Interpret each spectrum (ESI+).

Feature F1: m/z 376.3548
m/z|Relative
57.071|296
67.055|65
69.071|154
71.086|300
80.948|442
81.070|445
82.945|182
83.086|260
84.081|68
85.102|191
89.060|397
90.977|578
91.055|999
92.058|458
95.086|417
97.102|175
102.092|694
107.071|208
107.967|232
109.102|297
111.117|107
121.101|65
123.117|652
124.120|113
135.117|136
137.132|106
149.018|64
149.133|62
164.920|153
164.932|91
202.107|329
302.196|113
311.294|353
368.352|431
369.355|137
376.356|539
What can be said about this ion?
Ion formula C23H47NNaO+; adduct and structure open. This ion alone may not settle the call. RT = 7.2 min

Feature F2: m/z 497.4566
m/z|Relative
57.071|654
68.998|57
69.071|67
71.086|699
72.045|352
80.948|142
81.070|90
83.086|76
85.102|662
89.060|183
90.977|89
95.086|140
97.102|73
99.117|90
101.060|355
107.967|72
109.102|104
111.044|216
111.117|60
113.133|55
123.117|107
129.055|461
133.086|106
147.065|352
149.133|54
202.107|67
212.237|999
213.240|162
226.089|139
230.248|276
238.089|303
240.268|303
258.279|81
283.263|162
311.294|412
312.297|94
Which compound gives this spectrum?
Fragments with one fitting formula: 149.133 C11H17+, 133.086 C6H13O3+, 113.133 C8H17+, 111.117 C8H15+, 111.044 C6H7O2+, 109.102 C8H13+, 101.060 C5H9O2+, 99.117 C7H15+, 97.102 C7H13+, 95.086 C7H11+, 89.060 C4H9O2+, 85.102 C6H13+, 83.086 C6H11+, 81.070 C6H9+, 72.045 C3H6NO+, 71.086 C5H11+, 69.071 C5H9+, 57.071 C4H9+. Often a marker: 89.060 (polyethylene glycol unit); isomers are possible. RT = 7.2 min

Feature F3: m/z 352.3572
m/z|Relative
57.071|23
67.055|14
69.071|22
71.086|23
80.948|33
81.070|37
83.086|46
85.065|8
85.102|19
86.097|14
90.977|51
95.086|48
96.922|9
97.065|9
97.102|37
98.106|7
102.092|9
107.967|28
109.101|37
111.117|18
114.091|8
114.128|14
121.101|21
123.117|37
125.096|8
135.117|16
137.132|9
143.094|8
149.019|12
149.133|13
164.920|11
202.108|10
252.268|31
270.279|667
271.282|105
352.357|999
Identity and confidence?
Formula candidates: C23H46NO+, score 0.84. Top candidate: [M+H]+ of C23H45NO. Under C23H46NO+: assigned ions: 270.279 C17H36NO+, 252.268 C17H34N+, 109.101 C8H13+, 97.102 C7H13+, 95.086 C7H11+, 83.086 C6H11+, 81.070 C6H9+. RT = 7.2 min

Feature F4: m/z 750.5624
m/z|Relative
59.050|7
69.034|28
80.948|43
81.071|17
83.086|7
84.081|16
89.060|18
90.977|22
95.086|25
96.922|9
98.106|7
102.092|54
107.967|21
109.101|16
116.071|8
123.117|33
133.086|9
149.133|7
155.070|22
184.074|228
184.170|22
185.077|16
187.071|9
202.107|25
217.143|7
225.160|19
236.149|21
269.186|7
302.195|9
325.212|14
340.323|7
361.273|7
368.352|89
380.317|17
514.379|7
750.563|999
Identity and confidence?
Fragments with one fitting formula: 109.101 C8H13+, 102.092 C5H12NO+, 95.086 C7H11+, 89.060 C4H9O2+, 84.081 C5H10N+, 81.071 C6H9+, 69.034 C4H5O+. RT = 7.2 min

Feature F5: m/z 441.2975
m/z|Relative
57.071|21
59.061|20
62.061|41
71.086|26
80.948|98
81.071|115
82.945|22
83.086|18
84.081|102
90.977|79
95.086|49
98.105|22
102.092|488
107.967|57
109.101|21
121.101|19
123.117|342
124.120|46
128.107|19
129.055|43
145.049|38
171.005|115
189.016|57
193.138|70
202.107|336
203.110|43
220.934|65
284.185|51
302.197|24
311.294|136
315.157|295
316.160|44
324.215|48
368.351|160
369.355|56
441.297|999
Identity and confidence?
Fragments with one fitting formula: 102.092 C5H12NO+, 95.086 C7H11+, 84.081 C5H10N+, 81.071 C6H9+, 71.086 C5H11+, 62.061 C2H8NO+. Often a marker: 84.081 (lysine or pipecolate immonium); isomers are possible. RT = 7.1 min

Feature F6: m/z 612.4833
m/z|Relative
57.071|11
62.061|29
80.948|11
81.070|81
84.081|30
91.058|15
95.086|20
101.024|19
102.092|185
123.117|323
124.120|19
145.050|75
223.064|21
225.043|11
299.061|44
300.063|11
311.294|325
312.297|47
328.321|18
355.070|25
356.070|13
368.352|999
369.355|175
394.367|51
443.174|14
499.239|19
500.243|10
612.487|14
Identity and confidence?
Best ion formula, uncertain: C35H66NO7+. Estimated probability 0.62. RT = 7.1 min.
Candidates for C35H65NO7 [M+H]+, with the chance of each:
20% CCCCCCCCCCCCCCCCCC(=O)OCCN1C(C)(C)CC(OC(=O)CCC(=O)OCCO)CC1(C)C (in silico)
80% none of these
Peak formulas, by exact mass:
81.070 C6H9+
102.092 C5H12NO+
145.050 C6H9O4+
311.294 C20H39O2+
368.352 C23H46NO2+
394.367 C25H48NO2+
612.487 C35H66NO7+ (precursor)

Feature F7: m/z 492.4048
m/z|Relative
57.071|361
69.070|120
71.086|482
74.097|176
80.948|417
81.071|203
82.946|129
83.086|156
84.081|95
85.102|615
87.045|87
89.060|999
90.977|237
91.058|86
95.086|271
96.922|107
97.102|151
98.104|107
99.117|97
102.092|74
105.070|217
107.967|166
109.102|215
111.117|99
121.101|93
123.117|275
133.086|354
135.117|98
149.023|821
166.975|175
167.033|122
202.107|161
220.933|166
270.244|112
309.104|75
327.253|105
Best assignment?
Fragments with one fitting formula: 135.117 C10H15+, 133.086 C6H13O3+, 121.101 C9H13+, 111.117 C8H15+, 109.102 C8H13+, 105.070 C8H9+, 102.092 C5H12NO+, 99.117 C7H15+, 97.102 C7H13+, 95.086 C7H11+, 89.060 C4H9O2+, 87.045 C4H7O2+, 85.102 C6H13+, 84.081 C5H10N+, 83.086 C6H11+, 81.071 C6H9+, 74.097 C4H12N+, 71.086 C5H11+, 69.070 C5H9+, 57.071 C4H9+. Often a marker: 133.086 (polyethylene glycol unit), 89.060 (polyethylene glycol unit); isomers are possible. RT = 7.1 min

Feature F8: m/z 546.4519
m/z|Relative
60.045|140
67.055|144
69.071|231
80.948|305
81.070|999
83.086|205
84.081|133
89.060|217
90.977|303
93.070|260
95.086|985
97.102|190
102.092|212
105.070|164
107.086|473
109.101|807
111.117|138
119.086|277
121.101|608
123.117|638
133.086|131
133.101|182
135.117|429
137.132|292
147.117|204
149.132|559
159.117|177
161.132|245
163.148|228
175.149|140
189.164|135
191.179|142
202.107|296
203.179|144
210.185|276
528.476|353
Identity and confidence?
Fragments with one fitting formula: 163.148 C12H19+, 161.132 C12H17+, 159.117 C12H15+, 149.132 C11H17+, 147.117 C11H15+, 137.132 C10H17+, 135.117 C10H15+, 133.101 C10H13+, 133.086 C6H13O3+, 121.101 C9H13+, 119.086 C9H11+, 111.117 C8H15+, 109.101 C8H13+, 107.086 C8H11+, 105.070 C8H9+, 102.092 C5H12NO+, 97.102 C7H13+, 95.086 C7H11+, 93.070 C7H9+, 89.060 C4H9O2+, 84.081 C5H10N+, 83.086 C6H11+, 81.070 C6H9+, 69.071 C5H9+, 67.055 C5H7+, 60.045 C2H6NO+. Often a marker: 89.060 (polyethylene glycol unit); isomers are possible. RT = 7.2 min

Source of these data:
Sample origin: Mus musculus
Instrument: Q Exactive Plus
Study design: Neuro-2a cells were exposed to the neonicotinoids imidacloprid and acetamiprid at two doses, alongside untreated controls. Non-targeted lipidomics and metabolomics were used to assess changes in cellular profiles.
Strain: Neuro-2a
Treatment: acetamiprid
Material: cells
Title: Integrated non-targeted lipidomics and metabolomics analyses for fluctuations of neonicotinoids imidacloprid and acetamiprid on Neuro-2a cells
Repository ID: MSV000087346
